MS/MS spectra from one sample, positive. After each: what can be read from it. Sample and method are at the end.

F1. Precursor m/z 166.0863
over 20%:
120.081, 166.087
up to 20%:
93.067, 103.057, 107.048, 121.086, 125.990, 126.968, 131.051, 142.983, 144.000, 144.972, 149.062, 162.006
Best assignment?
Tentative composition C9H12NO2+. A better scan would help confirm this. Retention 46 s.
Assigned peaks: m/z 120.081 C8H10N+ (loss of CH2O2) | m/z 166.087 C9H12NO2+ (precursor)

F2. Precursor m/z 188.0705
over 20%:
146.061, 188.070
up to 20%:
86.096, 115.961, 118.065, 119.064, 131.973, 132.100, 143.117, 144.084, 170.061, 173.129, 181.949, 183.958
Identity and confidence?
Composition C11H10NO2+; not identified further. Retention 46 s.

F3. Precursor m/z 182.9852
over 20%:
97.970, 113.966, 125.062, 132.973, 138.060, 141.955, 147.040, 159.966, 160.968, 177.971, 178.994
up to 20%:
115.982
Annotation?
Reads as inorganic or metal-containing ion. A better scan would help confirm this. Retention 47 s.

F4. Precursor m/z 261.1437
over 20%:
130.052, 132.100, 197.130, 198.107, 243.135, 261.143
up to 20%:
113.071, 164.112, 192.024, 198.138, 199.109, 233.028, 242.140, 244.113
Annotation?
Likely formula C11H20N2O5 ([M+H]+, ion C11H21N2O5+). Retention 50 s.

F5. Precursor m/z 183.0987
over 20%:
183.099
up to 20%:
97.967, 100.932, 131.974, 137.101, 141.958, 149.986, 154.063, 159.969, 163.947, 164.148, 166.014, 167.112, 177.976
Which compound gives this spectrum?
Reads as inorganic or metal-containing ion. A better scan would help confirm this. Retention 51 s.

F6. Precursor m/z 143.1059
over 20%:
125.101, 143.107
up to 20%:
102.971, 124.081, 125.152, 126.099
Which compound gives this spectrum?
Likely formula C8H14O2 ([M+H]+, ion C8H15O2+). Retention 51 s.

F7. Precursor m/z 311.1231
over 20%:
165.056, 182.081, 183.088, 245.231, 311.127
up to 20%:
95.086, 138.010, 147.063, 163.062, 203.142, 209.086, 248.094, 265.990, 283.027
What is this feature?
Mass differences fit C5H7NO3 to 182.081. Low-mass fragments fit 95.086 C7H11+. Retention 52 s.

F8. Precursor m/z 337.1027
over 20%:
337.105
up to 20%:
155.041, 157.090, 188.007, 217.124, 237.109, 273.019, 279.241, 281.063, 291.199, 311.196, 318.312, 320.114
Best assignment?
Tentative composition C18H18NaO5+. Another ion of the same compound would help confirm this. Retention 55 s.

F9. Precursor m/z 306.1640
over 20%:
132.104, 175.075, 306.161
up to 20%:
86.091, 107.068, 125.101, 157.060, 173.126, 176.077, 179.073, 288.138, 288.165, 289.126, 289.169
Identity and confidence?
Composition C12H24N3O6+; not identified further. A better scan would help confirm this. Retention 56 s.

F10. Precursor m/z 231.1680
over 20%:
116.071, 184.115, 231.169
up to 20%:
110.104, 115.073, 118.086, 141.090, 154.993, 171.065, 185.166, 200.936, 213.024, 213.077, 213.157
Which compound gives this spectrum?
Tentative composition C11H23N2O3+. A better scan would help confirm this. Retention 66 s.

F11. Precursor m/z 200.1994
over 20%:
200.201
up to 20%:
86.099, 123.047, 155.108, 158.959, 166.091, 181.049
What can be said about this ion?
Tentative composition C12H26NO+. A better scan would help confirm this. Retention 68 s.

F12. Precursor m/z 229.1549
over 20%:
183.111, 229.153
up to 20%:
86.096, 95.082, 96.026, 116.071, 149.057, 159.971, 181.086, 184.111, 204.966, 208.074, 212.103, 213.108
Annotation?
Composition C11H21N2O3+; not identified further. A better scan would help confirm this. Retention 71 s.

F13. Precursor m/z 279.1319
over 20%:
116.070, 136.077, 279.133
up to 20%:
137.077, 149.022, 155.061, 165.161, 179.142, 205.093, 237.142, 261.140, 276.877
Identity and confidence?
Tentatively tyrosyl-proline, NC(Cc1ccc(O)cc1)C(=O)N1CCCC1C(=O)O or a related isomer (C14H18N2O4, [M+H]+). Retention 76 s.

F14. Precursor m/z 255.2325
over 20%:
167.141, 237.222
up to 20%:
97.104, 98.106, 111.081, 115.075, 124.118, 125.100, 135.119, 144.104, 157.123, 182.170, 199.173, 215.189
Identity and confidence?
Tentatively the lipid FA 16:1 (C16H30O2, [M+H]+). Retention 77 s.
Assigned peaks: m/z 111.081 C7H11O+ | m/z 115.075 C6H11O2+ | m/z 157.123 C9H17O2+ (loss of C7H14) | m/z 167.141 C11H19O+ (loss of C5H12O) | m/z 237.222 C16H29O+ (loss of H2O)

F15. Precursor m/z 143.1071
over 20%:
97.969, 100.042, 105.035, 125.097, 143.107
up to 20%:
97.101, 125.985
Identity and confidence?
Likely formula C8H14O2 ([M+H]+, ion C8H15O2+). A better scan would help confirm this. Retention 77 s.
Structure candidates for C8H14O2 [M+H]+, most likely first: CCCC1CCCC(=O)O1, p=28% | 2,4-dimethyl-5-oxohexanal, CC(=O)C(C)CC(C)C=O, p=13% | 6,7-dimethyloxepan-2-one, CC1CCCC(=O)OC1C, p=5% | gamma-Octanolactone, CCCCC1CCC(=O)O1, p=4% | not listed, p=50%
Assigned peaks: m/z 97.101 C7H13+ (loss of CH2O2) | m/z 125.097 C8H13O+ (loss of H2O) | m/z 143.107 C8H15O2+ (precursor)

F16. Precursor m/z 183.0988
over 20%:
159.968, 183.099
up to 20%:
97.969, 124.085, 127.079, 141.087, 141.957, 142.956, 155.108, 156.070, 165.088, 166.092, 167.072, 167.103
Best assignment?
Tentative composition C6H11N6O+. A better scan would help confirm this. Retention 81 s.

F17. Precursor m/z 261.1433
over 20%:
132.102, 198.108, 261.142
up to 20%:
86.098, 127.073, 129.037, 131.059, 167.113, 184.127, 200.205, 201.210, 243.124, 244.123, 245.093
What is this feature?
Tentatively gamma-Glutamylleucine, CC(C)CC(NC(=O)CCC(N)C(=O)O)C(=O)O or a related isomer (C11H20N2O5, [M+H]+). Retention 81 s.

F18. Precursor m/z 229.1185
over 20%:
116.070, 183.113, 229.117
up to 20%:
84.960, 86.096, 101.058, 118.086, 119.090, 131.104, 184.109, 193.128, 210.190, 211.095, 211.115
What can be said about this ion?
Likely formula C10H16N2O4 ([M+H]+, ion C10H17N2O4+). Likely class: Carboxylic acids and derivatives. Retention 86 s.
Assigned peaks: m/z 86.096 C5H12N+ | m/z 101.058 C5H9O2+ | m/z 116.070 C5H10NO2+ | m/z 118.086 C5H12NO2+ | m/z 183.113 C9H15N2O2+ (loss of CH2O2) | m/z 229.117 C10H17N2O4+ (precursor)

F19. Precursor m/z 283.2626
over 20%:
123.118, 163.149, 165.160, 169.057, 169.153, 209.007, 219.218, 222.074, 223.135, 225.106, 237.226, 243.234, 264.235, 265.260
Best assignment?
Tentative composition C18H35O2+. Retention 87 s.

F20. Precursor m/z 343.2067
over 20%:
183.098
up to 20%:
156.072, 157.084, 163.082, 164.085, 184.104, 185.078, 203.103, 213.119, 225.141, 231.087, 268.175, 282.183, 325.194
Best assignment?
Tentative composition C16H32NaO6+. A better scan would help confirm this. Retention 89 s.
Assigned peaks: m/z 183.098 C8H16NaO3+ | m/z 185.078 C7H14NaO4+

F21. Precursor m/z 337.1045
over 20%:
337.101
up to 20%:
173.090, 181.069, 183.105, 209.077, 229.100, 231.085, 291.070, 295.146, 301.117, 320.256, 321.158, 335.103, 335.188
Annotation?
Composition C18H18NaO5+; not identified further. Another ion of the same compound would help confirm this. Retention 93 s.

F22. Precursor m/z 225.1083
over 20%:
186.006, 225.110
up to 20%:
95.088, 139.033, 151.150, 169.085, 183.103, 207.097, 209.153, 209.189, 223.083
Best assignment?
Tentative composition C10H18NaO4+. A better scan would help confirm this. Retention 95 s.

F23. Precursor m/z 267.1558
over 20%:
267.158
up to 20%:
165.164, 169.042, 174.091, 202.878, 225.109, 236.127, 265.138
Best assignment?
Tentative composition C13H24NaO4+. Retention 100 s.

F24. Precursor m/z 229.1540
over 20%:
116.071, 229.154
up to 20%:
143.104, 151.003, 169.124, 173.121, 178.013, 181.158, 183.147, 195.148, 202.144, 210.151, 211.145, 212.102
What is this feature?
Likely formula C11H20N2O3 ([M+H]+, ion C11H21N2O3+). Likely class: Carboxylic acids and derivatives. Retention 101 s.
Assigned peaks: m/z 116.071 C5H10NO2+ | m/z 202.144 C10H20NO3+ (loss of HCN) | m/z 211.145 C11H19N2O2+ (loss of H2O) | m/z 229.154 C11H21N2O3+ (precursor)

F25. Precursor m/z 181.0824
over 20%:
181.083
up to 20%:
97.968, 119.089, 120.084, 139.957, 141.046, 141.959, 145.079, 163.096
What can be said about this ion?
Reads as inorganic or metal-containing ion. A better scan would help confirm this. Retention 103 s.

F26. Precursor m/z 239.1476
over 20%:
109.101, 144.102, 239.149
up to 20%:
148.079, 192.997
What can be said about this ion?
Composition C10H23O6+; not identified further. A better scan would help confirm this. Retention 106 s.

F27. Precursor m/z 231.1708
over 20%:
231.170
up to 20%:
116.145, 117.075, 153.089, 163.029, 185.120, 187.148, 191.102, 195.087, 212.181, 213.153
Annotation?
Composition C11H23N2O3+; not identified further. A better scan would help confirm this. Retention 107 s.

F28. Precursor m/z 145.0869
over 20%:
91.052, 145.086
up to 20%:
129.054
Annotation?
Tentative composition C7H13O3+. A better scan would help confirm this. Retention 107 s.

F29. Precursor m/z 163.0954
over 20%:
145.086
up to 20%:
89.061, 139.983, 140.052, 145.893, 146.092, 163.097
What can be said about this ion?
Likely formula C7H14O4 ([M+H]+, ion C7H15O4+). A better scan would help confirm this. Retention 111 s.
Structure candidates for C7H14O4 [M+H]+, most likely first: 1-butyrylglycerol, CCCC(=O)OCC(O)CO, p=39% | 2,3-dihydroxypropyl 2-methylpropanoate, CC(C)C(=O)OCC(O)CO, p=3% | not listed, p=58%
Assigned peaks: m/z 145.086 C7H13O3+ (loss of H2O) | m/z 163.097 C7H15O4+ (precursor)

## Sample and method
Species: Homo sapiens
MS platform: maXis
Preparation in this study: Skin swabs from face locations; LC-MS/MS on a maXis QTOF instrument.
Treatment: Colgate facial cleanser
Material: facial skin swab
Time: day 1, 24 hours after first use
Data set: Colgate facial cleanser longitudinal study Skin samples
